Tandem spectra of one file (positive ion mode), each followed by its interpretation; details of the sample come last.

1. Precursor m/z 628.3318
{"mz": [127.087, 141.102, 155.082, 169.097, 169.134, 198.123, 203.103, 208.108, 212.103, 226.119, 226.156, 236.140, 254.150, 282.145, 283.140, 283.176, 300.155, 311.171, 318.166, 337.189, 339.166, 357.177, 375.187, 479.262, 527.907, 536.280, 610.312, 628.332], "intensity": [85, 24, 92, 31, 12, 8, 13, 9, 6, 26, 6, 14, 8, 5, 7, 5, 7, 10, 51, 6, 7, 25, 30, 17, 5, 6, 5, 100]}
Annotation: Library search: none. No confident formula. Low-mass fragments fit 169.134 C9H17N2O+, 169.097 C8H13N2O2+, 155.082 C7H11N2O2+, 141.102 C7H13N2O+, 127.087 C6H11N2O+. Retention 1.3 min.

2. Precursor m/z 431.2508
{"mz": [84.045, 86.097, 102.055, 127.087, 130.050, 141.102, 146.081, 155.082, 169.097, 171.113, 174.076, 181.097, 182.101, 204.087, 205.090, 209.092, 210.095, 226.119, 243.134, 261.145, 268.166, 282.145, 300.156, 318.166, 385.244, 413.176, 413.239, 431.250], "intensity": [4, 10, 3, 23, 5, 6, 4, 19, 4, 3, 5, 7, 4, 3, 3, 5, 5, 3, 20, 100, 2, 3, 20, 18, 3, 4, 10, 8], "ion": ["C4H6NO+", "C5H12N+", "", "C6H11N2O+", "C5H8NO3+", "C7H13N2O+", "", "C7H11N2O2+", "C8H13N2O2+", "", "C7H12NO4+", "C9H13N2O2+", "", "", "", "C10H13N2O3+", "", "", "C11H19N2O4+", "C11H21N2O5+", "", "", "C13H22N3O5+", "C13H24N3O6+", "", "", "", "C19H35N4O7+ precursor"]}
Annotation: Ion formula probably C19H35N4O7+. Confidence 0.83. Retention 1.3 min.

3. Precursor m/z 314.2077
{"mz": [86.060, 86.097, 98.060, 116.071, 127.087, 169.134, 197.129, 215.139, 269.103, 307.710, 314.207], "intensity": [1, 2, 1, 1, 1, 15, 15, 100, 1, 1, 16], "ion": ["", "", "", "", "", "C9H17N2O+", "C10H17N2O2+", "C10H19N2O3+ (loss of C5H9NO)", "", "", "C15H28N3O4+ precursor"]}
Annotation: Likely Val-Pro-Val, CC(C)C(N)C(=O)N1CCCC1C(=O)NC(C(=O)O)C(C)C or a close isomer (C15H27N3O4, [M+H]+). Confidence 0.71. Retention 1.3 min.
Candidates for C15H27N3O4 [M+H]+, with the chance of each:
  Val-Pro-Val, CC(C)C(N)C(=O)N1CCCC1C(=O)NC(C(=O)O)C(C)C (0.71)
  other (0.29)

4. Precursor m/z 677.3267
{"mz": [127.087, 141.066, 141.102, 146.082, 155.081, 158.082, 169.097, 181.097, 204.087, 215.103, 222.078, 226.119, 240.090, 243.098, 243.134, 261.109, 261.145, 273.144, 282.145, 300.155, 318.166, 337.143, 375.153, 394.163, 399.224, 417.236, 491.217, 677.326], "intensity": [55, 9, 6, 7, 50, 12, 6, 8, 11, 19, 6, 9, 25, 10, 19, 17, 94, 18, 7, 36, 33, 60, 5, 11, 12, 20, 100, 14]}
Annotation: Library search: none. No confident formula. Low-mass fragments fit 169.097 C8H13N2O2+, 158.082 C7H12NO3+, 155.081 C7H11N2O2+, 141.066 C6H9N2O2+, 127.087 C6H11N2O+. Retention 1.3 min.

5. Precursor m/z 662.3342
{"mz": [84.045, 86.061, 86.097, 101.071, 131.082, 143.082, 143.118, 171.076, 186.076, 188.103, 203.102, 204.087, 221.113, 225.123, 242.151, 254.114, 256.166, 284.160, 311.136, 316.187, 334.197, 396.223, 412.220, 424.219, 442.228, 486.254, 504.266, 644.327], "intensity": [15, 30, 33, 16, 5, 20, 5, 74, 11, 16, 13, 29, 59, 4, 4, 6, 8, 14, 4, 8, 7, 4, 7, 14, 8, 7, 100, 13], "ion": ["C4H6NO+", "C4H8NO+", "C5H12N+", "C4H9N2O+", "C5H11N2O2+", "C6H11N2O2+", "C7H15N2O+", "C7H11N2O3+", "C8H12NO4+", "C7H14N3O3+", "C8H15N2O4+", "C8H14NO5+", "C8H17N2O5+", "C11H17N2O3+", "C11H20N3O3+", "C11H16N3O4+", "C12H22N3O3+", "C13H22N3O4+", "C13H19N4O5+", "C14H26N3O5+", "", "", "", "C33H28+•", "C31H28N3+", "C33H32N3O+", "", ""]}
Annotation: Ion formula probably C39H44N5O5+. Confidence 0.57. Retention 1.4 min.

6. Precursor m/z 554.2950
{"mz": [76.922, 76.925, 127.087, 141.103, 147.076, 155.081, 169.098, 169.134, 204.922, 212.104, 226.119, 236.140, 244.129, 244.153, 254.150, 301.150, 307.683, 307.710, 307.740, 311.172, 408.223, 479.262, 523.930, 554.297], "intensity": [7, 6, 91, 12, 4, 100, 17, 14, 4, 5, 27, 15, 66, 5, 8, 48, 6, 10, 5, 9, 5, 13, 5, 67], "ion": ["", "", "C6H11N2O+", "C7H13N2O+", "C5H11N2O3+", "C7H11N2O2+", "C8H13N2O2+", "C9H17N2O+", "", "C9H14N3O3+", "C10H16N3O3+", "C12H18N3O2+", "C10H18N3O4+", "C8H18N7O2+", "C12H20N3O3+", "C12H21N4O5+", "", "", "", "C14H23N4O4+", "C19H30N5O5+", "C22H35N6O6+ (loss of C2H5NO2)", "", "C24H40N7O8+ precursor"]}
Annotation: C24H40N7O8+; most likely C24H39N7O8 as [M+H]+. No structure assigned. Class: Polypeptides. Confidence 0.83. Retention 1.4 min.
Candidates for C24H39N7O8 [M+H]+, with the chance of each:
  CC(NC(=O)C1CCCN1C(=O)CNC(=O)C(NC(=O)C1CCCN1C(=O)CN)C(C)C)C(=O)NCC(=O)O (in silico) (0.13)
  other (0.87)

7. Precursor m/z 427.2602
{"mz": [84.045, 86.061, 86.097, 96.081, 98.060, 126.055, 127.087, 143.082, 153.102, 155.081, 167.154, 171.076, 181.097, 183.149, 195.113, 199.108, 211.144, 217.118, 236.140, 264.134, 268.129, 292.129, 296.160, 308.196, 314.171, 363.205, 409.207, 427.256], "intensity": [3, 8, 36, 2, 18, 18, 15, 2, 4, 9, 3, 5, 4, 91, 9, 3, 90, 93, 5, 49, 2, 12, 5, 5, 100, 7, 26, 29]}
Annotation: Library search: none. No confident formula. Low-mass fragments fit 127.087 C6H11N2O+, 126.055 C6H8NO2+, 98.060 C5H8NO+, 86.097 C5H12N+. Possible markers: 86.097 (leucine or isoleucine immonium). Retention 1.4 min.

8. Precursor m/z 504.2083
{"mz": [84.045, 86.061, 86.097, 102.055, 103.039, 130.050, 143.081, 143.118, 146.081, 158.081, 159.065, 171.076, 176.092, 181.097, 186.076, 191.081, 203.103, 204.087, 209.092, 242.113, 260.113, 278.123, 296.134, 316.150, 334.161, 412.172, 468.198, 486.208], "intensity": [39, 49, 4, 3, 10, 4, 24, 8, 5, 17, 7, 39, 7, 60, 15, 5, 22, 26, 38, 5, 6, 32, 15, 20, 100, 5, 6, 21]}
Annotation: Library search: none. No confident formula. Low-mass fragments fit 171.076 C7H11N2O3+, 159.065 C7H11O4+, 158.081 C7H12NO3+, 143.118 C7H15N2O+, 143.081 C6H11N2O2+, 103.039 C4H7O3+, 86.061 C4H8NO+, 84.045 C4H6NO+. Possible markers: 84.045 (glutamate or glutamine fragment). Retention 1.4 min.

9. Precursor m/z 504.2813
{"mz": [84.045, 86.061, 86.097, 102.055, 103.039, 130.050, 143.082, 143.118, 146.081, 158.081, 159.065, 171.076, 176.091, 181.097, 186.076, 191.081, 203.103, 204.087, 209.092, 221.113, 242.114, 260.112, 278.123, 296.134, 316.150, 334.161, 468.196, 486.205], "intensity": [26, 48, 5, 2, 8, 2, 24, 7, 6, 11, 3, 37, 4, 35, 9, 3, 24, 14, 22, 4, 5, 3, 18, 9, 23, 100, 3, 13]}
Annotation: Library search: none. No confident formula. Low-mass fragments fit 171.076 C7H11N2O3+, 158.081 C7H12NO3+, 146.081 C6H12NO3+, 143.118 C7H15N2O+, 143.082 C6H11N2O2+, 103.039 C4H7O3+, 86.061 C4H8NO+, 84.045 C4H6NO+. Possible markers: 84.045 (glutamate or glutamine fragment). Retention 1.5 min.

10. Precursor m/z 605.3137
{"mz": [84.045, 86.061, 86.097, 103.040, 127.087, 143.082, 143.118, 146.081, 159.076, 164.092, 171.076, 173.092, 204.087, 226.119, 228.098, 229.118, 247.129, 254.113, 265.138, 272.124, 286.139, 304.151, 399.189, 414.235, 417.198, 435.208, 442.231, 587.304], "intensity": [4, 31, 5, 4, 4, 17, 11, 6, 5, 6, 47, 11, 26, 5, 6, 12, 24, 9, 8, 31, 4, 11, 11, 6, 45, 100, 9, 5], "ion": ["", "C4H8NO+", "C5H12N+", "C4H7O3+", "C6H11N2O+", "C6H11N2O2+", "C7H15N2O+", "C6H12NO3+", "C6H11N2O3+", "C6H14NO4+", "C7H11N2O3+", "C7H13N2O3+", "C8H14NO5+", "C10H16N3O3+", "C9H14N3O4+", "C10H17N2O4+", "C10H19N2O5+", "C11H16N3O4+", "", "C11H18N3O5+", "C12H20N3O5+", "C12H22N3O6+", "C17H27N4O7+", "", "C17H29N4O8+", "C17H31N4O9+", "C19H32N5O7+", "C25H43N6O10+ (loss of H2O)"]}
Annotation: C25H45N6O11+; most likely C25H44N6O11 as [M+H]+. No structure assigned. Class: Carboxylic acids and derivatives. Confidence 0.85. Retention 1.5 min.

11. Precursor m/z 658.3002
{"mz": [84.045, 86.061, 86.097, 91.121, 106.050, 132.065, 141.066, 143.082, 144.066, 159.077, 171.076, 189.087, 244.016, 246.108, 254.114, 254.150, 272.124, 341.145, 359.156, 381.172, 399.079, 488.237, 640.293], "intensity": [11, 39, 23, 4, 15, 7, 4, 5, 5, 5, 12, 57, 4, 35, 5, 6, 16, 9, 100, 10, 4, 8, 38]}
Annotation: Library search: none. No confident formula. Low-mass fragments fit 171.076 C7H11N2O3+, 132.065 C5H10NO3+, 106.050 C3H8NO3+, 86.061 C4H8NO+, 84.045 C4H6NO+. Retention 1.5 min.

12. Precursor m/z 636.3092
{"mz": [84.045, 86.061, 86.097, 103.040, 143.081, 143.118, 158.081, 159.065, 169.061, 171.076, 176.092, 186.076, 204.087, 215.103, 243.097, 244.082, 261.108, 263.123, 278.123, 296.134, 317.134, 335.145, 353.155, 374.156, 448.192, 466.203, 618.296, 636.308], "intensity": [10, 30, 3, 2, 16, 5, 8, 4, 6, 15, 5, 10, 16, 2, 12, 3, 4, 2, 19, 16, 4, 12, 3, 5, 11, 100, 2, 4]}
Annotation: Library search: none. Candidate ion formulas, none certain: C26H46N5O13+ 0.22. Low-mass fragments fit 171.076 C7H11N2O3+, 169.061 C7H9N2O3+, 158.081 C7H12NO3+, 143.081 C6H11N2O2+, 86.061 C4H8NO+, 84.045 C4H6NO+. Retention 1.5 min.

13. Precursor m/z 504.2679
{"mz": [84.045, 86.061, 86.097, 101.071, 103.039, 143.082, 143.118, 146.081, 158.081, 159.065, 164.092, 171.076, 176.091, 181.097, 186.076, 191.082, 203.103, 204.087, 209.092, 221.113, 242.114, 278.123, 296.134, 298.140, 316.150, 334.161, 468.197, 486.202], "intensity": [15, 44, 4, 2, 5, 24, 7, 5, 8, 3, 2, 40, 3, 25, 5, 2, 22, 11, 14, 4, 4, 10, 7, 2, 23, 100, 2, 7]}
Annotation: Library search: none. No confident formula. Low-mass fragments fit 171.076 C7H11N2O3+, 158.081 C7H12NO3+, 146.081 C6H12NO3+, 143.118 C7H15N2O+, 143.082 C6H11N2O2+, 103.039 C4H7O3+, 86.061 C4H8NO+, 84.045 C4H6NO+. Retention 1.5 min.

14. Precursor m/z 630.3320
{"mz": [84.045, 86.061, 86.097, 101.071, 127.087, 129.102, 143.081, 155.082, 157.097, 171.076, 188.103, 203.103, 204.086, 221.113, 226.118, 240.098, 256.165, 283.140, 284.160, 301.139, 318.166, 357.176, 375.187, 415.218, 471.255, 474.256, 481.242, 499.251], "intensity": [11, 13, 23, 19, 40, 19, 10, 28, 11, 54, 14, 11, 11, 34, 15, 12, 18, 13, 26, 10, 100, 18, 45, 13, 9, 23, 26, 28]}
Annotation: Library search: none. No confident formula. Low-mass fragments fit 171.076 C7H11N2O3+, 157.097 C7H13N2O2+, 155.082 C7H11N2O2+, 143.081 C6H11N2O2+, 129.102 C6H13N2O+, 127.087 C6H11N2O+, 101.071 C4H9N2O+, 86.097 C5H12N+, 86.061 C4H8NO+, 84.045 C4H6NO+. Possible markers: 86.097 (leucine or isoleucine immonium). Retention 1.5 min.

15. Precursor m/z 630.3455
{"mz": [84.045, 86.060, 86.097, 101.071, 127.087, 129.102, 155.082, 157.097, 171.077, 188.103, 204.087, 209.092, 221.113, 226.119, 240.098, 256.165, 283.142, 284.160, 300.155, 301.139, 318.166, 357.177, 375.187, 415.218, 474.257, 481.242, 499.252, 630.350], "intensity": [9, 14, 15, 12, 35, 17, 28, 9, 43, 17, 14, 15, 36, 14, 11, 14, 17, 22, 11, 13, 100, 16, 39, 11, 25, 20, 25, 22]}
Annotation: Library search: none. No confident formula. Low-mass fragments fit 171.077 C7H11N2O3+, 157.097 C7H13N2O2+, 155.082 C7H11N2O2+, 129.102 C6H13N2O+, 127.087 C6H11N2O+, 101.071 C4H9N2O+, 86.060 C4H8NO+. Retention 1.6 min.

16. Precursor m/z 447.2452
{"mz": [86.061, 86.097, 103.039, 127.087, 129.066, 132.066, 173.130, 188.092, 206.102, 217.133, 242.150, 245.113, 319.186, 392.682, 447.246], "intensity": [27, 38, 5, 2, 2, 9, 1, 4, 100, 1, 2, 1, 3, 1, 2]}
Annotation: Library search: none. Candidate ion formulas, none certain: C19H35N4O8+ 0.32. Low-mass fragments fit 132.066 C5H10NO3+, 86.097 C5H12N+. Possible markers: 86.097 (leucine or isoleucine immonium). Retention 1.6 min.

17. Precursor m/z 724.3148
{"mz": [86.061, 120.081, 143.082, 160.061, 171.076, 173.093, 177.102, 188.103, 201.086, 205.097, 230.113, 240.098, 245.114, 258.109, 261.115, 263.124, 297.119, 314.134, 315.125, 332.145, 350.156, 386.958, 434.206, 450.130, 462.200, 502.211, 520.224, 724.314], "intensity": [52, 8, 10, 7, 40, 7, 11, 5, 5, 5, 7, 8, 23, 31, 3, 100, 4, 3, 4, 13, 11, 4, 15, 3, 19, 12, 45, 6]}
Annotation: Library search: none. No confident formula. Low-mass fragments fit 173.093 C7H13N2O3+, 171.076 C7H11N2O3+, 160.061 C6H10NO4+, 143.082 C6H11N2O2+, 120.081 C8H10N+, 86.061 C4H8NO+. Retention 1.7 min.

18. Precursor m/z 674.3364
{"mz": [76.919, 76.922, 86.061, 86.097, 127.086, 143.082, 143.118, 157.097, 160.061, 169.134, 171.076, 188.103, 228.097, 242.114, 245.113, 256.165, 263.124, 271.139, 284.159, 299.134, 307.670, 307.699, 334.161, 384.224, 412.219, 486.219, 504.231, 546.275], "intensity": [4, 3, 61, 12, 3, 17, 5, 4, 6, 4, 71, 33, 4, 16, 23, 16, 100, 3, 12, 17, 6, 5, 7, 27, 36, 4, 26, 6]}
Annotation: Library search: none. No confident formula. Low-mass fragments fit 171.076 C7H11N2O3+, 160.061 C6H10NO4+, 143.082 C6H11N2O2+, 86.061 C4H8NO+. Retention 1.7 min.

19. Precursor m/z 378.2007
{"mz": [76.917, 76.921, 86.060, 86.097, 103.039, 116.071, 119.049, 127.050, 136.076, 143.118, 145.061, 155.081, 173.056, 185.190, 188.128, 206.139, 235.121, 235.144, 240.134, 245.149, 258.146, 263.139, 279.134, 307.680, 307.710, 341.145, 342.165, 360.175], "intensity": [3, 3, 3, 45, 4, 87, 2, 7, 100, 5, 4, 2, 2, 2, 10, 9, 4, 57, 7, 7, 2, 19, 7, 5, 4, 2, 6, 15], "ion": ["", "", "", "C5H12N+", "", "C5H10NO2+", "", "C5H7N2O2+", "C8H10NO+", "C7H15N2O+", "", "", "", "", "C9H18NO3+", "C9H20NO4+", "", "C13H19N2O2+", "C11H18N3O3+", "C11H21N2O4+", "", "C14H19N2O3+", "C14H19N2O4+ (loss of C5H9NO)", "", "", "", "", ""]}
Annotation: [M+H]+ of C19H27N3O5; a weak lead is Val-Tyr-Pro, CC(C)C(N)C(=O)NC(Cc1ccc(O)cc1)C(=O)N1CCCC1C(=O)O or something close to it. Class: Carboxylic acids and derivatives. Confidence 0.51. Retention 1.7 min.
Candidates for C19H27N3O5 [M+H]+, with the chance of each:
  Val-Tyr-Pro, CC(C)C(N)C(=O)NC(Cc1ccc(O)cc1)C(=O)N1CCCC1C(=O)O (0.34)
  Tyr-Val-Pro, CC(C)C(NC(=O)C(N)Cc1ccc(O)cc1)C(=O)N1CCCC1C(=O)O (0.09)
  other (0.57)

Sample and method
Species: Pseudomonas sp.
Acquired on: Q-Exactive
This injection: strain: SVMP4
Study: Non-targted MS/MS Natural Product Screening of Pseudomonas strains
